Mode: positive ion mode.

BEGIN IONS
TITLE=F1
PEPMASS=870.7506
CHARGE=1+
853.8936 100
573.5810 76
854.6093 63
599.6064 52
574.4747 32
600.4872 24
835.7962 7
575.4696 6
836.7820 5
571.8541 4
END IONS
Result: Tentative composition C55H100NO6+. A better scan would help confirm this. Much of the strong signal is not assigned to this ion. RT 26.6 min.

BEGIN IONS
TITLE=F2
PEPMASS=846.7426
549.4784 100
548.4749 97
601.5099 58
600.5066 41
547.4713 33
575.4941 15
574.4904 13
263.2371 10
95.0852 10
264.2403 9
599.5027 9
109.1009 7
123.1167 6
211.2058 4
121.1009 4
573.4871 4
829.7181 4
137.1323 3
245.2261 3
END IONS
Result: Ion formula C53H98NO6+; adduct and structure open. The selected precursor is its M+2 isotope peak. RT 26.6 min.

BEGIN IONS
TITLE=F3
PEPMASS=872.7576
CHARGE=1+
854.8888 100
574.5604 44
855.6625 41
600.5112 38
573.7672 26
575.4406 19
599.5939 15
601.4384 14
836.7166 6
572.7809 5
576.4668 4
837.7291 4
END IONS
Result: Tentative composition C55H100NO6+. The selected precursor is its M+2 isotope peak. RT 26.6 min.

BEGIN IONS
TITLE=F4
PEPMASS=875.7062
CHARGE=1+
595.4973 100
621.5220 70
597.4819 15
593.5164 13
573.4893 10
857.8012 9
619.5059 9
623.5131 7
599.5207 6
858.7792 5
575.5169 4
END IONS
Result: Ion formula C55H96NaO6+; adduct and structure open. A better scan would help confirm this. RT 26.7 min.

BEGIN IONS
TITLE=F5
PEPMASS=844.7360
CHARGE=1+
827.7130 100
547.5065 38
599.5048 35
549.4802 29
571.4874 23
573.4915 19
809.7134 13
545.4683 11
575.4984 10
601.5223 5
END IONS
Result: Likely formula C53H94O6 ([M+NH4]+, ion C53H98NO6+). A better scan would help confirm this. Estimated probability 0.92. RT 26.7 min.
Peak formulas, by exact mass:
547.5065 = C36H67O3+
599.5048 = C39H67O4+
827.7130 = C53H95O6+ loss of NH3

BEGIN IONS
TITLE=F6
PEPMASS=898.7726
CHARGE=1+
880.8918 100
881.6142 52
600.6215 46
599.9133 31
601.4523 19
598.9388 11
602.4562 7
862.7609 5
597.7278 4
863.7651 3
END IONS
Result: Tentative composition C57H102NO6+. The selected precursor is its M+2 isotope peak. RT 26.7 min.

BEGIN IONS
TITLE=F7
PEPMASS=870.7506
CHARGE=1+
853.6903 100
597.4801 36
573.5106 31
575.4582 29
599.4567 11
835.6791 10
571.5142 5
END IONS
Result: Ion formula C55H100NO6+; adduct and structure open. A better scan would help confirm this. RT 26.7 min.

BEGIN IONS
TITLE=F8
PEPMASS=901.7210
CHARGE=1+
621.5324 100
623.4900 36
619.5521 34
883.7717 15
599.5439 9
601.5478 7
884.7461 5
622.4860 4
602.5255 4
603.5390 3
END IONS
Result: Ion formula C57H98NaO6+; adduct and structure open. A better scan would help confirm this. RT 26.7 min.

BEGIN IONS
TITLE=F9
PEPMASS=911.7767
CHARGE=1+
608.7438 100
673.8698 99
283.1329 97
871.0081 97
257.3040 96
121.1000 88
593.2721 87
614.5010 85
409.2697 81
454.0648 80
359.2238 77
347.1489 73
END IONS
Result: Tentative composition C57H103N2O6+. This ion alone may not settle the call. RT 26.8 min.

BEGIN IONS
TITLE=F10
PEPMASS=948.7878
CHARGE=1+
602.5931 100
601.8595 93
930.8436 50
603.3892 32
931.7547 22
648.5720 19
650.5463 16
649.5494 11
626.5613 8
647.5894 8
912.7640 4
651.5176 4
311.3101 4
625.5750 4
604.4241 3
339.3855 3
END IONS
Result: Tentative composition C61H104NO6+. The selected precursor is its M+2 isotope peak. RT 26.8 min.

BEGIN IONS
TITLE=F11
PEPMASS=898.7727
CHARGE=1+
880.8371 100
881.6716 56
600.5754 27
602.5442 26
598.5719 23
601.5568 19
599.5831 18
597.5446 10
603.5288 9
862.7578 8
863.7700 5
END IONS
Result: Tentative composition C57H102NO6+. The selected precursor is its M+2 isotope peak. RT 26.8 min.

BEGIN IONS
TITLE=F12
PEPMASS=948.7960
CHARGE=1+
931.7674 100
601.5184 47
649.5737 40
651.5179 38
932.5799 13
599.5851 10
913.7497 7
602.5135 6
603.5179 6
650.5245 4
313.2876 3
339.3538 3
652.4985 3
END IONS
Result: Tentative composition C61H106NO6+. Estimated probability 0.80. RT 26.9 min.
Peak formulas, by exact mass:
601.5184 = C39H69O4+
602.5135 = C38H68NO4+
649.5737 = C41H77O5+
651.5179 = C42H69NO4+•

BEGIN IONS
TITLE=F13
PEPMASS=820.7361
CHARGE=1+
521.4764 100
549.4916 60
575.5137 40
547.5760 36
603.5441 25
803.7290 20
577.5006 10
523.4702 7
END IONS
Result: Ion formula C51H98NO6+; adduct and structure open. RT 27.0 min.

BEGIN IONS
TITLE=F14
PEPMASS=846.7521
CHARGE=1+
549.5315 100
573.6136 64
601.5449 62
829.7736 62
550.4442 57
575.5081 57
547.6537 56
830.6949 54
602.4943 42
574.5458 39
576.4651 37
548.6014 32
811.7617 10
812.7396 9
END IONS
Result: Tentative composition C53H100NO6+. RT 27.0 min.

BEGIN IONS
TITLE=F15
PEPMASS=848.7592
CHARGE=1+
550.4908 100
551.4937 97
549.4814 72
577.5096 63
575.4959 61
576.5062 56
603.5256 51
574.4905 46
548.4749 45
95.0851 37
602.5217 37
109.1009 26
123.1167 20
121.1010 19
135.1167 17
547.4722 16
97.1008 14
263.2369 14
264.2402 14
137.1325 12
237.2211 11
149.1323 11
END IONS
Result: Ion formula C53H100NO6+; adduct and structure open. The selected precursor is its M+2 isotope peak. RT 27.0 min.

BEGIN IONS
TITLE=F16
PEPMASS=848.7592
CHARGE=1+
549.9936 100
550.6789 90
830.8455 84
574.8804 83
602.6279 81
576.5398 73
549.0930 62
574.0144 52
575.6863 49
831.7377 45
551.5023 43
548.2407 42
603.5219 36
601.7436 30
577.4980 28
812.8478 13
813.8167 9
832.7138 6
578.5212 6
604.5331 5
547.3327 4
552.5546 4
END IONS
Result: Tentative composition C53H100NO6+. The selected precursor is its M+2 isotope peak. RT 27.0 min.

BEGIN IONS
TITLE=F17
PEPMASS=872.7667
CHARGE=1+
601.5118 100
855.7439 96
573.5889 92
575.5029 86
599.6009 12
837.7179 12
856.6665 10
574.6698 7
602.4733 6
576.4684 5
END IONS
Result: Ion formula C55H102NO6+; adduct and structure open. RT 27.0 min.

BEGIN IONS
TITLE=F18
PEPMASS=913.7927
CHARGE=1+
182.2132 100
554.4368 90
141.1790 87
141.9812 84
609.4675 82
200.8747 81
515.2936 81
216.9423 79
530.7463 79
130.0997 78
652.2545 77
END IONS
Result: Ion formula C57H105N2O6+; adduct and structure open. This ion alone may not settle the call. RT 27.1 min.

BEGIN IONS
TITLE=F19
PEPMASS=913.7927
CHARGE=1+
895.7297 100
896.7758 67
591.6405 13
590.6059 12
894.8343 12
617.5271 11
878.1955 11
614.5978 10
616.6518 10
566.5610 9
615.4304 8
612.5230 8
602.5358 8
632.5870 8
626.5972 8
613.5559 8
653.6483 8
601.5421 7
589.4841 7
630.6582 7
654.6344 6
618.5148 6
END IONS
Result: Tentative composition C57H105N2O6+. This ion alone may not settle the call. RT 27.1 min.

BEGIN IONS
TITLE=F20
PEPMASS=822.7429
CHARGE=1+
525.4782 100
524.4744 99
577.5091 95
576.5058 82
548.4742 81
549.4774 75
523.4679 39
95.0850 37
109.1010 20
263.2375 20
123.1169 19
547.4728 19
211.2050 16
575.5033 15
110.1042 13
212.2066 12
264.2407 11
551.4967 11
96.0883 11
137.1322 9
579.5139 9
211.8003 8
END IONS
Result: Ion formula C51H98NO6+; adduct and structure open. The selected precursor is its M+2 isotope peak. RT 27.1 min.

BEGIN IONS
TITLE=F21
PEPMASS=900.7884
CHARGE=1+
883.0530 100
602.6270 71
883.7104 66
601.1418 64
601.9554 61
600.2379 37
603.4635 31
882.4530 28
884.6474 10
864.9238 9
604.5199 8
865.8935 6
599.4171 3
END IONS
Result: Ion formula C57H104NO6+; adduct and structure open. The selected precursor is its M+2 isotope peak. RT 27.1 min.

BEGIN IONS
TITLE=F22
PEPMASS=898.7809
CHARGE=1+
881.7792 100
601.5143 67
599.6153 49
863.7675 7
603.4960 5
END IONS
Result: Ion formula C57H104NO6+; adduct and structure open. A better scan would help confirm this. RT 27.1 min.

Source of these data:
Species: Homo sapiens
Preparation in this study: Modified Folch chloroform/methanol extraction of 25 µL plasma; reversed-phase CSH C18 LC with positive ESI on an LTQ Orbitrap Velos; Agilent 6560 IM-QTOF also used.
Material: plasma
Method: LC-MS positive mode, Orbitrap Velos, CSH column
Extract: modified Folch chloroform/methanol
Dataset: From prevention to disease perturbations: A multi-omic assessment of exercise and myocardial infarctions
